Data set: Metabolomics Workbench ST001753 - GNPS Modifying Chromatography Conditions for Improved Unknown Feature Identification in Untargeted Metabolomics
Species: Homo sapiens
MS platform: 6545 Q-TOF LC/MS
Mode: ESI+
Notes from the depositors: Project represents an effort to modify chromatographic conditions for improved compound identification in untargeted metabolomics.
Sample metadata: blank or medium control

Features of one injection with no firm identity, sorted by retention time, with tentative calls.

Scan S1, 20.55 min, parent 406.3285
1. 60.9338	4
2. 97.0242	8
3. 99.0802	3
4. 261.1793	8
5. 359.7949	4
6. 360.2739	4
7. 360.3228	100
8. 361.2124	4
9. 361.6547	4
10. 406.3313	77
Neutral losses: CH2O2 to 360.3228. Tentative formulas, best first: C20H44N3O5+ (score 0.23, explains 51%). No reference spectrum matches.

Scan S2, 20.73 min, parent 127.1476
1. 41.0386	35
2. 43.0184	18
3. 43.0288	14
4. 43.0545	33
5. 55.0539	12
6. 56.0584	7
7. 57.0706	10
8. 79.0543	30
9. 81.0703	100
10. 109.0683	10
The ion is C9H19+. Some main peaks are unassigned, so the spectrum may be mixed.

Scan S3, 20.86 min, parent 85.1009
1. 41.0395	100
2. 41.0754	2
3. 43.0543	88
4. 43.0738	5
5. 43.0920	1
The ion is C6H13+.
Peaks: 43.0543 = C3H7+ (C3H6 lost); 41.0395 = C3H5+ (C3H8 lost)

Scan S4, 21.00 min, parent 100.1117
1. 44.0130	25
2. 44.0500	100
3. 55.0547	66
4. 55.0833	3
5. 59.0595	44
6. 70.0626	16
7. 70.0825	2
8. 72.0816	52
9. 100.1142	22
C6H14N+; most likely C6H13N as [M+H]+. No structure assigned.
Peaks: 72.0816 = C4H10N+ (C2H4 lost); 55.0547 = C4H7+ (C2H7N lost); 44.0500 = C2H6N+ (C4H8 lost)

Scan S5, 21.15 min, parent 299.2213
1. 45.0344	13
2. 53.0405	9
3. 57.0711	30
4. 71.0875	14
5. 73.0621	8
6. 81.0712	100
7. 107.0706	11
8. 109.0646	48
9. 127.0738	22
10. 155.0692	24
Best ion formula, uncertain: C17H31O4+. This ion alone may not settle the call.

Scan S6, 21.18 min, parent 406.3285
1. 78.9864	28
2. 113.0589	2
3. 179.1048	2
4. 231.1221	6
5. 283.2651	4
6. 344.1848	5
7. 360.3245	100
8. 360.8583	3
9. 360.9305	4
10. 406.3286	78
Neutral losses: CH2O2 to 360.3245. Tentative formulas, best first: C25H44NO3+ (score 0.53, explains 47%). Top candidate: [M+H]+ of C25H43NO3. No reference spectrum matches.

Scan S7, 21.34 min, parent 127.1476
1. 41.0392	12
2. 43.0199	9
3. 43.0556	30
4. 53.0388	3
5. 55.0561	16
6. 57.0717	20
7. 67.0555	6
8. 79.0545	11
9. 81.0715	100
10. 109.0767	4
Best ion formula, uncertain: C9H19+. This spectrum alone may not be enough to confirm it. Some main peaks are unassigned, so the spectrum may be mixed.

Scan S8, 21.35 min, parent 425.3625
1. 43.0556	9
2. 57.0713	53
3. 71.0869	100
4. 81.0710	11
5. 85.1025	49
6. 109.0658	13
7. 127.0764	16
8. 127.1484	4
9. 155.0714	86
Best ion formula, uncertain: C26H49O4+. This spectrum alone may not be enough to confirm it.
